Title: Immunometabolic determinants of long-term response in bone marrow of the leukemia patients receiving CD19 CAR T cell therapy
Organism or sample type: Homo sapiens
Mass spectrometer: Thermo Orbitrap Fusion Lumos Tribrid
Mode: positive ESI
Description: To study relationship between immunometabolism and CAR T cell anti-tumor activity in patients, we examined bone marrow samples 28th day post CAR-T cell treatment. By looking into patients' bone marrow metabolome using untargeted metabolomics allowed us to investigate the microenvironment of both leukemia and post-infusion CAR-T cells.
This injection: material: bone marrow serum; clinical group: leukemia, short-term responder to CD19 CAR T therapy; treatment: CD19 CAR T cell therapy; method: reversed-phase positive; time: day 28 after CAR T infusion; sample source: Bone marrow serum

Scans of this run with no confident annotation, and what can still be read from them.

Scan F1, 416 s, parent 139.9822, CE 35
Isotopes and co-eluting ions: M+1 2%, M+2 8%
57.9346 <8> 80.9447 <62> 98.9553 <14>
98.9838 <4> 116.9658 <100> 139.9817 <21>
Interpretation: Reads as inorganic or metal-containing ion. (p = 0.80)

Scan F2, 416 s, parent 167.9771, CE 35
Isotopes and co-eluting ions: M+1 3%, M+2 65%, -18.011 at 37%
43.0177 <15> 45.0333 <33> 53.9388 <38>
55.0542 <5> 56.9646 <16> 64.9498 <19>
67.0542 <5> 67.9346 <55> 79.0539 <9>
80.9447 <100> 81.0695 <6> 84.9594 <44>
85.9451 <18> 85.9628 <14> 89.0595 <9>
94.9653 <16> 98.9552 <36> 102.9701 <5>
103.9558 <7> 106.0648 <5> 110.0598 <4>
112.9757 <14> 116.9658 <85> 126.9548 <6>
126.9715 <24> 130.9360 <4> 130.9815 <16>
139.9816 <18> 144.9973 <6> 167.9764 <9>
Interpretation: Reads as inorganic or metal-containing ion. (p = 0.80)

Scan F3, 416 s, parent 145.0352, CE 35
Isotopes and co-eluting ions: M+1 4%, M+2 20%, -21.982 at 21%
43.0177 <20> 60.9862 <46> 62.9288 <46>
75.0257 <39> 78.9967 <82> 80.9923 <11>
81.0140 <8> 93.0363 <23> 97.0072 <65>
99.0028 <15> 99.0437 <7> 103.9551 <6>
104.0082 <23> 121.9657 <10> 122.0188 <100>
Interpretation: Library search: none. No formula scored well.

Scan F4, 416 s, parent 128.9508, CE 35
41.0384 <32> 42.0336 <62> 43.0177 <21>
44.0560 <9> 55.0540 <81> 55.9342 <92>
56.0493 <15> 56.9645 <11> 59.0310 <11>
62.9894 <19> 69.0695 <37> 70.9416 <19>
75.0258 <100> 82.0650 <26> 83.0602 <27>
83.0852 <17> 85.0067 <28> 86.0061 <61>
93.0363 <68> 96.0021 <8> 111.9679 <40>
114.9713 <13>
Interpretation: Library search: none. No formula scored well.

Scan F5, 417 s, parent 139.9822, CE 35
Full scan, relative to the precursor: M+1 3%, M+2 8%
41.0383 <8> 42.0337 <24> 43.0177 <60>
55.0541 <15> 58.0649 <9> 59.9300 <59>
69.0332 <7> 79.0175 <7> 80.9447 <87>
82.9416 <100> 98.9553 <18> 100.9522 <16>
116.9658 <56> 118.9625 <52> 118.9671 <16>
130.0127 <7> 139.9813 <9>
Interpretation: Reads as inorganic or metal-containing ion. (p = 0.80)

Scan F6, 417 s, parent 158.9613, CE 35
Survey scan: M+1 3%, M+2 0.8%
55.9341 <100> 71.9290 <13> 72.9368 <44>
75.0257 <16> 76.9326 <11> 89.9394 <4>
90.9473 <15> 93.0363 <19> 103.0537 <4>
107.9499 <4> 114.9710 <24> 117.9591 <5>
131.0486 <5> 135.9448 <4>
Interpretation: Reads as inorganic or metal-containing ion. (p = 0.80)

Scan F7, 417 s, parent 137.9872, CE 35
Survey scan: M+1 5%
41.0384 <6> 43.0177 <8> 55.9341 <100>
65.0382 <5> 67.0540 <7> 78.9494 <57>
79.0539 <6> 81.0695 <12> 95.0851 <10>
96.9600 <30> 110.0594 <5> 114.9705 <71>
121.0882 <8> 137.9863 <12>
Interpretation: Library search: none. No formula scored well.

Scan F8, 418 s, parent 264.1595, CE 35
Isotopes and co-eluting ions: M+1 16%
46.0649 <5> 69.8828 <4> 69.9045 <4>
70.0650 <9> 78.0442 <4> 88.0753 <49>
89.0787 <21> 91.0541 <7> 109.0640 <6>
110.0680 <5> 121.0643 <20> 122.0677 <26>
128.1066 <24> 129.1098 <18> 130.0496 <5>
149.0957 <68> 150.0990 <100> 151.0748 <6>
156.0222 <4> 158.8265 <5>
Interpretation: Ion C15H22NO3+, likely [M+H]+ of C15H21NO3; structure open. Much of the strong signal is not assigned to this ion.

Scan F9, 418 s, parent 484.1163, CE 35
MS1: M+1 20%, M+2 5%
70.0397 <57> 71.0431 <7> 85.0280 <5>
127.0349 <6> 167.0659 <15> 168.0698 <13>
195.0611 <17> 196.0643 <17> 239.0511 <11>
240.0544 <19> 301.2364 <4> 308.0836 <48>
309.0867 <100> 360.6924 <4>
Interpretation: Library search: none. No formula scored well. Neutral losses: C6H8O6 to 308.0836.

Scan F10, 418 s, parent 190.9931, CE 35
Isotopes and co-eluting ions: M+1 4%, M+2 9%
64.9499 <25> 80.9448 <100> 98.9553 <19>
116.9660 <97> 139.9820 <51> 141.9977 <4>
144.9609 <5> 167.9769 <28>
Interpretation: Reads as inorganic or metal-containing ion. (p = 0.80)

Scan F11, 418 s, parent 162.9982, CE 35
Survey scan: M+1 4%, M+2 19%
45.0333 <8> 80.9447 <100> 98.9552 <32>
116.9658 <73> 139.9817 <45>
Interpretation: Reads as inorganic or metal-containing ion. (p = 0.80)

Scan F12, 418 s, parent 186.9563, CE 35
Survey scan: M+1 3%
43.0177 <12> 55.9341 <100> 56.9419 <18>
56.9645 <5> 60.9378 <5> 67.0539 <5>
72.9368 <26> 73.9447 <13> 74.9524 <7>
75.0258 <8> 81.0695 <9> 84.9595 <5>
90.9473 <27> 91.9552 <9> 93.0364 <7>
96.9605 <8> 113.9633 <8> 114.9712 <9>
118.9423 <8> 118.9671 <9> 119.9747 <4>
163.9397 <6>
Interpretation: Reads as inorganic or metal-containing ion. (p = 0.80)

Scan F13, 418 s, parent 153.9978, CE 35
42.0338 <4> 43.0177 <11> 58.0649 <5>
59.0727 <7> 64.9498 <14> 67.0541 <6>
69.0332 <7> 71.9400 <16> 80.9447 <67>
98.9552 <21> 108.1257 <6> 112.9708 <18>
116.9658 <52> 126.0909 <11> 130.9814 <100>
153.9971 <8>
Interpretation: Reads as inorganic or metal-containing ion. (p = 0.80)

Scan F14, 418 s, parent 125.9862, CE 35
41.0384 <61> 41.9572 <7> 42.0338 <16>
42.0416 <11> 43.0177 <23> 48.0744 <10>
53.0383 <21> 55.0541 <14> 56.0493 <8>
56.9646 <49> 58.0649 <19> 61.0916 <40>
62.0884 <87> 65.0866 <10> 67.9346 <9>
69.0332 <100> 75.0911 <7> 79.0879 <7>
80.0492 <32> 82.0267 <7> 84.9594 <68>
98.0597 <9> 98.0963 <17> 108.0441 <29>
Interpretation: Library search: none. No formula scored well. The spectrum may be mixed.

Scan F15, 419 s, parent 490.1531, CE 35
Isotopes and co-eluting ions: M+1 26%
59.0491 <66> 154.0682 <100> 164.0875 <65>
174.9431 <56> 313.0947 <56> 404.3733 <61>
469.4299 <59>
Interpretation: Tentative composition C24H28NO8S+.

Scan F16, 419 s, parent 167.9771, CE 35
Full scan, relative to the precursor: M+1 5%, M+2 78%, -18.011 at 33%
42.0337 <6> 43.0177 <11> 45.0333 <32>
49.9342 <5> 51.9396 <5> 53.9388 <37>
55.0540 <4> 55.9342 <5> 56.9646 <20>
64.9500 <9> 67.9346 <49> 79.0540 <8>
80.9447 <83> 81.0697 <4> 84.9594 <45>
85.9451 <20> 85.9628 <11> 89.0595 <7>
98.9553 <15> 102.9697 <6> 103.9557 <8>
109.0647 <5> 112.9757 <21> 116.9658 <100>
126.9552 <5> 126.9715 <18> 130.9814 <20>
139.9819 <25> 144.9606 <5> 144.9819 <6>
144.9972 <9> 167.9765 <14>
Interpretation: Reads as inorganic or metal-containing ion. (p = 0.80)
